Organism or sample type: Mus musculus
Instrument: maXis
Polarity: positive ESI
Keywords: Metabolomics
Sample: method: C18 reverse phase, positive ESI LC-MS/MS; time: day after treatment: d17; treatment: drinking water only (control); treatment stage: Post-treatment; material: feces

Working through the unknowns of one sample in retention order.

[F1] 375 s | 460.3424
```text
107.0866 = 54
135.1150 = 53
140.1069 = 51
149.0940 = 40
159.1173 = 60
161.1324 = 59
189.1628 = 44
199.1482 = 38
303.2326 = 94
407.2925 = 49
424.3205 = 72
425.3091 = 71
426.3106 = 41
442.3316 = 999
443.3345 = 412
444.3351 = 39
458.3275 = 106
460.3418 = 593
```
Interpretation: Likely formula C28H45NO4 ([M+H]+, ion C28H46NO4+).
Peak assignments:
  m/z 107.0866 C8H11+
  m/z 140.1069 C8H14NO+
  m/z 159.1173 C12H15+
  m/z 161.1324 C12H17+
  m/z 189.1628 C14H21+
  m/z 303.2326 C20H31O2+ (C8H15NO2 lost)
  m/z 407.2925 C28H39O2+ (2 H2O + NH3 lost)
  m/z 424.3205 C28H42NO2+ (2 H2O lost)
  m/z 442.3316 C28H44NO3+ (H2O lost)
  m/z 460.3418 C28H46NO4+ precursor

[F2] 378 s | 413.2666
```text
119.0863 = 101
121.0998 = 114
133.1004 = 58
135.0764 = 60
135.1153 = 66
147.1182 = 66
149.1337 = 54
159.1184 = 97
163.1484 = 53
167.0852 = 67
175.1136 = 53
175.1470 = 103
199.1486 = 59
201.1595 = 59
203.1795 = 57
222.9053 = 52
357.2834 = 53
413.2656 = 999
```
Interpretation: Tentative composition C24H38NaO4+.

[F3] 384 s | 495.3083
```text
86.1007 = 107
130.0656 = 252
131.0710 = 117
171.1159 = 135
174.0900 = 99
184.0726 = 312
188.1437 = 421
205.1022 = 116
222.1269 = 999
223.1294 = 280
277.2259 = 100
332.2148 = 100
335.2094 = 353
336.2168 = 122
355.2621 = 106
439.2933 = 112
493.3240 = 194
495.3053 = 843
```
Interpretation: Fragments with one fitting formula: 130.0656 C9H8N+. Often a marker: 130.0656 (indole methylene); isomers are possible.

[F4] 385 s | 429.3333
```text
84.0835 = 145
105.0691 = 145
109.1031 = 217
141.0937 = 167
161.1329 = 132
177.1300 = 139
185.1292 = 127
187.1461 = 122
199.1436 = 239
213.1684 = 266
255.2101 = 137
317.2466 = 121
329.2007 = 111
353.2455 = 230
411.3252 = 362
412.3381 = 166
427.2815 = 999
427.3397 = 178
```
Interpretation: Tentative composition C28H45O3+. A better scan would help confirm this. Some main peaks are unassigned, so the spectrum may be mixed.

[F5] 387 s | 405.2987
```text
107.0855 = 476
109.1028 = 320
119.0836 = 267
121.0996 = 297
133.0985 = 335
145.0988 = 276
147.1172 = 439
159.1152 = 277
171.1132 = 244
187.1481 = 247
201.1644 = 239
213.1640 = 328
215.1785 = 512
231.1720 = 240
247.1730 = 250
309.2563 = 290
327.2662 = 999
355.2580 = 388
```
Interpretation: The ion is C25H41O4+. A better scan would help confirm this.

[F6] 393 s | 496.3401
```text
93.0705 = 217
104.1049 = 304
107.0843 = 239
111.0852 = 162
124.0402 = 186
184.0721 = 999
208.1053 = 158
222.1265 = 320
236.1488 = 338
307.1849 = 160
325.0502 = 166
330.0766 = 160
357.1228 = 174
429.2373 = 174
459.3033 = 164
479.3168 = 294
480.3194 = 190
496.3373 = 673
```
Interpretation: Tentative composition C24H51NO7P+.

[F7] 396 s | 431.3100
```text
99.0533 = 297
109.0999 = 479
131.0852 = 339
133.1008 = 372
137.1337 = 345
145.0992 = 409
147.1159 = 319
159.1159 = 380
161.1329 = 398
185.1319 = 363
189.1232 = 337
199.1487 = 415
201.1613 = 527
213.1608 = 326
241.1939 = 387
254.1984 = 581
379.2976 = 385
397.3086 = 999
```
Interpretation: Fragments with one fitting formula: 161.1329 C12H17+, 137.1337 C10H17+, 133.1008 C10H13+, 131.0852 C10H11+. Tentative formulas, best first: C22H43N2O6+ (82% of fragment height).

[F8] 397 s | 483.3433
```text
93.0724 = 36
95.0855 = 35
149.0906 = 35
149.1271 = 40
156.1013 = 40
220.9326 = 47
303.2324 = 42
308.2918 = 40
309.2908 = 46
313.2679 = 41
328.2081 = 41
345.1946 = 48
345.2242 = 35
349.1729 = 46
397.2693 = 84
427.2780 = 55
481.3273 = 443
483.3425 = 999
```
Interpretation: Tentative composition C29H48NaO4+. A better scan would help confirm this.

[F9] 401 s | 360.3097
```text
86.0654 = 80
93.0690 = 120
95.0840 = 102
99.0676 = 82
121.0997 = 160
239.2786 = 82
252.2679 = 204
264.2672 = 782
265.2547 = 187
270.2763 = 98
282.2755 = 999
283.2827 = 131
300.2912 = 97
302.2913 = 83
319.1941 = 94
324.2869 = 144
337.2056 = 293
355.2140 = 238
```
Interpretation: Tentative composition C20H42NO4+.

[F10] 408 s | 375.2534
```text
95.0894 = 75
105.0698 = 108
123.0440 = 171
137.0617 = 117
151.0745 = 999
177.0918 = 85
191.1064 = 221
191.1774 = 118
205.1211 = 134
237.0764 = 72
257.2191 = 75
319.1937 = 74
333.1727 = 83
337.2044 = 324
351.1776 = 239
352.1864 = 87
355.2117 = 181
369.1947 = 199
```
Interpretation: Tentative composition C23H35O4+.
Peak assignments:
  m/z 105.0698 C8H9+
  m/z 123.0440 C7H7O2+
  m/z 151.0745 C9H11O2+
  m/z 177.0918 C11H13O2+ (C12H22O2 lost)
  m/z 191.1064 C12H15O2+ (C11H20O2 lost)
  m/z 205.1211 C13H17O2+ (C10H18O2 lost)

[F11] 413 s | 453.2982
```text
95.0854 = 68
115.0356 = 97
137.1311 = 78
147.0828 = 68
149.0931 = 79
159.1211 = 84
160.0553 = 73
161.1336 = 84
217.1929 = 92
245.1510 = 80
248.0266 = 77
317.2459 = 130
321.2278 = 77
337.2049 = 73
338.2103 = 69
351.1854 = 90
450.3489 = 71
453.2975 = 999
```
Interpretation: Tentative composition C29H41O4+. This spectrum alone may not be enough to confirm it.

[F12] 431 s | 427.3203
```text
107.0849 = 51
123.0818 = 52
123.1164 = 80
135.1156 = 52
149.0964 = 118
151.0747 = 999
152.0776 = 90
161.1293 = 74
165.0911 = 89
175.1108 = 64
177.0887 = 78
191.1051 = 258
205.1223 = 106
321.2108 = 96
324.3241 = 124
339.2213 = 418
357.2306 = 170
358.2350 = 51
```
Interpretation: Tentative composition C28H43O3+. Likely class: Prenol lipids.
Peak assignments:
  m/z 107.0849 C8H11+
  m/z 123.1164 C9H15+
  m/z 135.1156 C10H15+
  m/z 149.0964 C10H13O+
  m/z 151.0747 C9H11O2+
  m/z 165.0911 C10H13O2+
  m/z 175.1108 C12H15O+
  m/z 191.1051 C12H15O2+
  m/z 205.1223 C13H17O2+
Ranked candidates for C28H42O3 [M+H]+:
  13'-Hydroxy-gamma-tocotrienol, CC(=CCCC(C)=CCCC(C)=CCCC1(C)CCc2cc(O)c(C)c(C)c2O1)CO: 0.30
  something else: 0.70

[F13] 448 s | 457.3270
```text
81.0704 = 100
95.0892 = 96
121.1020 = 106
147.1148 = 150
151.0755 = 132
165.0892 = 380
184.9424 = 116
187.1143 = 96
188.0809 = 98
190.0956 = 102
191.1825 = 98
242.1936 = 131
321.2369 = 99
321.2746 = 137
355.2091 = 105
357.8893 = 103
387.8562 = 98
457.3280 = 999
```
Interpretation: Fragments with one fitting formula: 121.1020 C9H13+, 81.0704 C6H9+.

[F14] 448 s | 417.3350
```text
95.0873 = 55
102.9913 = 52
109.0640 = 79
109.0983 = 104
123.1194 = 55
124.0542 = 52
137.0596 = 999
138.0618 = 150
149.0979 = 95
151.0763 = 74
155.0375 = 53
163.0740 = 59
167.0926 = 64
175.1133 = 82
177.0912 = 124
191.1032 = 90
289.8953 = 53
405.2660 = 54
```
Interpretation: Tentative composition C27H45O3+.
Peak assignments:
  m/z 109.0640 C7H9O+
  m/z 137.0596 C8H9O2+
  m/z 151.0763 C9H11O2+
  m/z 163.0740 C10H11O2+
  m/z 177.0912 C11H13O2+

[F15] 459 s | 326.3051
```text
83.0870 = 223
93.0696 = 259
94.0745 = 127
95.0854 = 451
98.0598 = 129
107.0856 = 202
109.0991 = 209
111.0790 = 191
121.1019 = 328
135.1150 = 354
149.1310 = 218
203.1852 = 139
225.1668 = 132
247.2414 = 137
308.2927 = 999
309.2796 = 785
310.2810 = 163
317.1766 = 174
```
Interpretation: A weak lead: NAE 18:1, C20H39NO2, [M+H]+.
Peak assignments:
  m/z 93.0696 C7H9+
  m/z 95.0854 C7H11+
  m/z 98.0598 C5H8NO+
  m/z 107.0856 C8H11+
  m/z 121.1019 C9H13+
  m/z 247.2414 C18H31+ (C2H9NO2 lost)
  m/z 308.2927 C20H38NO+ (H2O lost)
  m/z 309.2796 C20H37O2+ (NH3 lost)

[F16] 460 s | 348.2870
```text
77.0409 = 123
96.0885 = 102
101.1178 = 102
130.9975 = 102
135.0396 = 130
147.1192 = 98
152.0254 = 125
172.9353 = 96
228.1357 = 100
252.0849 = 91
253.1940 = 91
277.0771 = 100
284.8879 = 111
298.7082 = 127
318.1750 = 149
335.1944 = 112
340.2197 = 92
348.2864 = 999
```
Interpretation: The ion is C20H39NNaO2+. This ion alone may not settle the call.

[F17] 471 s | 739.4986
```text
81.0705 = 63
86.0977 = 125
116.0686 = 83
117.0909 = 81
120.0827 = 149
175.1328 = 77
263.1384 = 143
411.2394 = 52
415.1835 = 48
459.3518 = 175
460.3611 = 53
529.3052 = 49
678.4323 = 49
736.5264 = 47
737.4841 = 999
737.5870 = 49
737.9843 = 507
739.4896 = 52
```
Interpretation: Fragments with one fitting formula: 86.0977 C5H12N+, 81.0705 C6H9+.

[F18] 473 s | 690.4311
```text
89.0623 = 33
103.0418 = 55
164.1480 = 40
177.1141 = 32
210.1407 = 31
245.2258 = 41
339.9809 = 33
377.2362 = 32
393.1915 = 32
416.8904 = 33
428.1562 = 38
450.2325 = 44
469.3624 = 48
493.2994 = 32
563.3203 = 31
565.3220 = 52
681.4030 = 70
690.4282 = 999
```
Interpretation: Tentative composition C35H61N3NaO9+. Likely class: Peptidomimetics. A better scan would help confirm this.

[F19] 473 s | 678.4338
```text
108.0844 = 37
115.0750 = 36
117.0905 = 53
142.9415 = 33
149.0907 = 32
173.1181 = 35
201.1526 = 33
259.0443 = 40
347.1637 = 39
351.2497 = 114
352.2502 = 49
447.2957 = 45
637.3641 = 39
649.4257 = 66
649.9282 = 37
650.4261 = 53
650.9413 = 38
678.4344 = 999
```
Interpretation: Fragments with one fitting formula: 149.0907 C5H13N2O3+.

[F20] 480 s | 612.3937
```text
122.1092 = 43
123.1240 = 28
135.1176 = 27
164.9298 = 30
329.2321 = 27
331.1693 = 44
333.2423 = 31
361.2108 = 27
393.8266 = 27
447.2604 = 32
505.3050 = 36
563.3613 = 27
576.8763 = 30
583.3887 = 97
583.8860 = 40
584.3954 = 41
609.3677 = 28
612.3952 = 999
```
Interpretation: Losses from the precursor: CO to 584.3954. Fragments with one fitting formula: 135.1176 C10H15+.

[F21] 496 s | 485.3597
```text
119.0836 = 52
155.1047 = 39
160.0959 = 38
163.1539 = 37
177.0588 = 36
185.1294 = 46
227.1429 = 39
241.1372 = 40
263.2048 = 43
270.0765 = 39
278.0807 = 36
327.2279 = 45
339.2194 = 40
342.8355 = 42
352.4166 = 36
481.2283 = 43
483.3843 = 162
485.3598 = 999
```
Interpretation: Fragments with one fitting formula: 163.1539 C6H19N4O+.

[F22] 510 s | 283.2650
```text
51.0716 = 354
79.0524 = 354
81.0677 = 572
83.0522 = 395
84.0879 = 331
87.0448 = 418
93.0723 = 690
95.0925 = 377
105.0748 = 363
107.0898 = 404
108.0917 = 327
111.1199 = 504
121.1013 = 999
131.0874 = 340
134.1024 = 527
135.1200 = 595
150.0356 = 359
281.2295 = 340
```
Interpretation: The ion is C18H35O2+. A better scan would help confirm this. Some main peaks are unassigned, so the spectrum may be mixed.

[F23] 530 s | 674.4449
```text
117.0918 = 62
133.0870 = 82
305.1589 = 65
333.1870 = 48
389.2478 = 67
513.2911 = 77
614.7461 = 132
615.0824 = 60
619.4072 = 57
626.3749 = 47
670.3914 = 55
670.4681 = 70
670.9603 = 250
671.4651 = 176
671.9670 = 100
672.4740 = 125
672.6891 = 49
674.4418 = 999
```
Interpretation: Fragments with one fitting formula: 117.0918 C6H13O2+.

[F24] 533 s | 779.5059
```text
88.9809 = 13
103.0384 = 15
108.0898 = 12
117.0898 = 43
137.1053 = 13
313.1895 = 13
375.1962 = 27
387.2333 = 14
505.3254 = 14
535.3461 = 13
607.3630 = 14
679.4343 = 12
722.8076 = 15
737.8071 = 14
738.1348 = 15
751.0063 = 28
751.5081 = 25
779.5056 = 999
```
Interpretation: Losses from the precursor: CO to 751.5081. Fragments with one fitting formula: 103.0384 C4H7O3+.

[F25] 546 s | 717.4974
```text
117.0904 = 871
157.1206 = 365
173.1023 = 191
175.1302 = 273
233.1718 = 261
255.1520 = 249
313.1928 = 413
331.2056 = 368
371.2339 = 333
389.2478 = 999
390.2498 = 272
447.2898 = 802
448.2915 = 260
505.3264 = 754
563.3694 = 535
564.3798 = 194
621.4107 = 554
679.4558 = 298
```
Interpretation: Fragments with one fitting formula: 173.1023 C6H13N4O2+.

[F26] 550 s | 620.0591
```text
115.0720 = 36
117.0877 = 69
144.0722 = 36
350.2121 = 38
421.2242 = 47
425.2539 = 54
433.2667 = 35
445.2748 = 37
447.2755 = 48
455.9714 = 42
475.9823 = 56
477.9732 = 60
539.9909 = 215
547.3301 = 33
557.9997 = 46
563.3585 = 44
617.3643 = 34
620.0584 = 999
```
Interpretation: Likely inorganic or metal-containing ion. A better scan would help confirm this.

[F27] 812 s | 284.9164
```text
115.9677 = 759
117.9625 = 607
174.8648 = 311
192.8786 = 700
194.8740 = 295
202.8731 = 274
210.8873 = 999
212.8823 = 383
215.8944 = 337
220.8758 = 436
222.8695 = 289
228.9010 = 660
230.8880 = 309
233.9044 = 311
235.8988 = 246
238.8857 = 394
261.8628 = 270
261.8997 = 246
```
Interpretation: Likely inorganic or metal-containing ion. A better scan would help confirm this.
